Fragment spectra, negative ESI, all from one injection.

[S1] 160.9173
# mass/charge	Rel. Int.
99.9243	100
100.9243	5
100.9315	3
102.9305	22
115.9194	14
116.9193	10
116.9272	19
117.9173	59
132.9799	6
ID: Reads as inorganic or metal-containing ion. The spectrum may be mixed. It comes off at 24.8 min. Energy setting: 21.5.

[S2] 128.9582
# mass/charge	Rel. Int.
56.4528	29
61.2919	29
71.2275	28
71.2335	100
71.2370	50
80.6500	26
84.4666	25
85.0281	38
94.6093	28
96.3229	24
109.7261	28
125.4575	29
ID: Reads as inorganic or metal-containing ion. A better scan would help confirm this. The spectrum may be mixed. It comes off at 24.8 min. Energy setting: 21.5.

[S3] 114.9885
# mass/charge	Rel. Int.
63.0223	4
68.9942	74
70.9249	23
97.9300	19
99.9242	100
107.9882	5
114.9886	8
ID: Reads as inorganic or metal-containing ion. A better scan would help confirm this. The spectrum may be mixed. It comes off at 24.8 min. Energy setting: 21.5.

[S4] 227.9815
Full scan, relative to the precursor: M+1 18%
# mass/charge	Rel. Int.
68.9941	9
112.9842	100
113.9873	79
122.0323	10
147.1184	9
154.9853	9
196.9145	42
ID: Reads as inorganic or metal-containing ion. It comes off at 24.8 min. Energy setting: 21.5.

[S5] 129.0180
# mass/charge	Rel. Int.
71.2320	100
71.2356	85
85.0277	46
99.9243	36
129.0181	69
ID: Reads as inorganic or metal-containing ion. A better scan would help confirm this. The spectrum may be mixed. It comes off at 24.8 min. Energy setting: 21.5.

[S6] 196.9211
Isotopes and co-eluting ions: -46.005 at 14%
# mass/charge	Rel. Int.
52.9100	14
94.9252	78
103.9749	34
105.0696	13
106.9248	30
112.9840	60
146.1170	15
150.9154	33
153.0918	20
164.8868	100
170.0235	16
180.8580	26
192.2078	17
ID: Reads as inorganic or metal-containing ion. It comes off at 24.8 min. Energy setting: 21.5.

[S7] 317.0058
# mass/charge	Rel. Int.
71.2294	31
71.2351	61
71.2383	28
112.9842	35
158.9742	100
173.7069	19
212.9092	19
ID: Reads as inorganic or metal-containing ion. A better scan would help confirm this. It comes off at 24.8 min. Energy setting: 21.5.

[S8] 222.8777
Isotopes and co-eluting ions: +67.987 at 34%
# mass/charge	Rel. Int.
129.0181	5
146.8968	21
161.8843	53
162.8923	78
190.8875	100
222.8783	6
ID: Reads as inorganic or metal-containing ion. It comes off at 24.8 min. Energy setting: 21.5.

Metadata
Source: Solanum lycopersicum
MS platform: Thermo Q Exactive Plus Orbitrap
Sample: method: C30 reversed phase, negative mode; extract: isopropanol/chloroform/methanol lipid extraction; treatment: control (no waterlogging); material: roots; strain: Moneymaker; chromatography: Reversed phase; Thermo Accucore C30 (150 x 2.1mm,2.6um)
Study: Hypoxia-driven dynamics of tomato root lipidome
